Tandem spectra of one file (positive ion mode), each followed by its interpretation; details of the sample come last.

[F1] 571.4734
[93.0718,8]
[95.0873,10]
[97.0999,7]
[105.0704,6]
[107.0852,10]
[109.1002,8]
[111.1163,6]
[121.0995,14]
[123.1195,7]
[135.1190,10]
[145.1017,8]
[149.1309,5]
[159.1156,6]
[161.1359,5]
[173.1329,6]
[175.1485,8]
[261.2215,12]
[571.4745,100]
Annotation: Small ions: 173.1329 C13H17+, 145.1017 C11H13+, 111.1163 C8H15+, 107.0852 C8H11+, 105.0704 C8H9+. RT 9.2 min.

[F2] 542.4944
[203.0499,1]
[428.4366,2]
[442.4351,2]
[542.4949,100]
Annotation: Tentative composition C36H64NO2+. RT 9.9 min.

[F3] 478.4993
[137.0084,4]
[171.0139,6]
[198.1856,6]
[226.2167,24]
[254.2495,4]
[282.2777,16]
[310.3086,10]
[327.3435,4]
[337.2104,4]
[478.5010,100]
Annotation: Tentative composition C32H64NO+. RT 10.6 min.
Chance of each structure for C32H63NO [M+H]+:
  N-tetradecyloctadec-9-enamide, CCCCCCCCC=CCCCCCCCC(=O)NCCCCCCCCCCCCCC (0.09)
  CCCCC=CCCCCCCCC(=O)NCCCCCCCCCCCCCCCCCC (in silico) (0.03)
  something else (0.88)
Fragment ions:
  198.1856 C12H24NO+
  226.2167 C14H28NO+
  282.2777 C18H36NO+ loss of C14H28
  310.3086 C20H40NO+ loss of C12H24
  478.5010 C32H64NO+ precursor

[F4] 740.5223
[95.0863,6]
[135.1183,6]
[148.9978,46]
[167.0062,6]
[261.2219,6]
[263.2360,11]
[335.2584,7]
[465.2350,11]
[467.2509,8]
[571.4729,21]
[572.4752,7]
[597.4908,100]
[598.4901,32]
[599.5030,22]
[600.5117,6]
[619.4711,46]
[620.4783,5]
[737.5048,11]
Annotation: Tentative composition C41H75NO8P+. Likely class: Glycerophospholipids. RT 10.9 min.
Chance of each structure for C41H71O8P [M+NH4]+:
  CCC=CCC=CCC=CCCCCCCCC(=O)OC(COC(=O)CCCCCCCC=CCC=CCCCCC)COP(=O)(O)OCC (0.22)
  something else (0.78)
Fragment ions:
  95.0863 C7H11+
  261.2219 C18H29O+
  263.2360 C18H31O+
  335.2584 C21H35O3+
  571.4729 C37H63O4+ loss of C4H12NO4P
  599.5030 C39H67O4+ loss of C2H8NO4P
  600.5117 C35H71NO4P+ loss of C6H4O4
  619.4711 C34H68O7P+ loss of C7H7NO
  620.4783 C37H67NO4P+ loss of C4H8O4

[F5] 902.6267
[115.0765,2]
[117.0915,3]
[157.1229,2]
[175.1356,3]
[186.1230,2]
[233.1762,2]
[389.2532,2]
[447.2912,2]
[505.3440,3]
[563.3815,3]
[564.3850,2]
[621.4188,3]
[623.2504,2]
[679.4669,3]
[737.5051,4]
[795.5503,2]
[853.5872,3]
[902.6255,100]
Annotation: Small ions: 157.1229 C9H17O2+, 117.0915 C6H13O2+. RT 10.9 min.

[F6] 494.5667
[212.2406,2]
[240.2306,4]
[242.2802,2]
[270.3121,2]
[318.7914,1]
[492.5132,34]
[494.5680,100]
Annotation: Tentative composition C34H72N+. RT 11.2 min.

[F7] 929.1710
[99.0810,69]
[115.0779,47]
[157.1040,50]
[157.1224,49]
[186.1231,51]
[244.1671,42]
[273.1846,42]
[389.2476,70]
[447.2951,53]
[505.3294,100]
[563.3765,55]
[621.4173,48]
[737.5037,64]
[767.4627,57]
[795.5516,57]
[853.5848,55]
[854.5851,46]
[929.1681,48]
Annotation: Small ions: 157.1224 C9H17O2+, 99.0810 C6H11O+. RT 11.2 min.

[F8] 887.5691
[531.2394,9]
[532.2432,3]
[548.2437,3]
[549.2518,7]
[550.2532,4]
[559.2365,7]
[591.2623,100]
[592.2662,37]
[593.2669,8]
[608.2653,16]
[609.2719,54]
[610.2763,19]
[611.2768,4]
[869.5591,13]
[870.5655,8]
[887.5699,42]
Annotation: Tentative composition C55H75N4O6+. The call may need more than this one scan. RT 11.5 min.
Chance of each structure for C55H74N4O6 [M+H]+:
  Bacteriochlorophyll B, CC=C1c2cc3[nH]c4c(c3C)C(=O)C(C(=O)OC)c4c3nc(cc4[nH]c(cc(n2)C1C)c(C(C)=O)c4C)C(C)C3CCC(=O)OCC=C(C)CCCC(C)CCCC(C)CCCC(C)C (0.12)
  C=Cc1c2[nH]c(c1C)C=C1NC(=C3c4[nH]c(c(C)c4C(=O)C3C(=O)OC)C=c3[nH]c(c(C=O)c3CC)=C2)C(CCC(=O)OCC=C(C)CCCC(C)CCCC(C)CCCC(C)C)C1C (0.04)
  something else (0.84)
Fragment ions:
  531.2394 C33H31N4O3+
  549.2518 C33H33N4O4+
  559.2365 C34H31N4O4+
  591.2623 C35H35N4O5+
  608.2653 C35H36N4O6+•
  609.2719 C35H37N4O6+
  869.5591 C55H73N4O5+ loss of H2O
  887.5699 C55H75N4O6+ precursor

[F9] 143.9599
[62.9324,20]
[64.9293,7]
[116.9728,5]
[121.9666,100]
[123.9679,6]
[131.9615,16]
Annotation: Reads as inorganic or metal-containing ion. RT 11.5 min.

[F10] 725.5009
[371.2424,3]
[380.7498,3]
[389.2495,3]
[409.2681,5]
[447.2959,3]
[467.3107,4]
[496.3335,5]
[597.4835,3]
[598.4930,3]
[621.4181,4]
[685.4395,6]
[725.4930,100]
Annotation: Tentative composition C39H73NaO8P+. What was isolated is the M+2 isotope of that ion. RT 12.6 min.

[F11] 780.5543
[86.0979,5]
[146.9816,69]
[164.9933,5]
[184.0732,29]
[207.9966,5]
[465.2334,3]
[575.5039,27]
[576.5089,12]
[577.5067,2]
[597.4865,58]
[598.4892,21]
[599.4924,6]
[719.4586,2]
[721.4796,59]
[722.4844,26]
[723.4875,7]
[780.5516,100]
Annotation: C42H80NNaO8P+; most likely C42H80NO8P as [M+Na]+. No structure assigned. Likely class: Glycerophospholipids. RT 13.1 min.
Fragment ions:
  146.9816 C2H5NaO4P+
  575.5039 C37H67O4+
  721.4796 C39H71NaO8P+ loss of C3H9N
  780.5516 C42H80NNaO8P+ precursor

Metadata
Acquired on: maXis
Study design: Global FoodOmics survey of fruit and vegetable metabolomes from many different foods, extracted with ethanol and profiled by untargeted LC-MS/MS. Each food item is a separate sample, with blanks and a standard mix as controls.
Method: C18 RP-UHPLC positive maXis
Run type: blank
Dataset: GFOP - Food - Plate16 fruit/veg
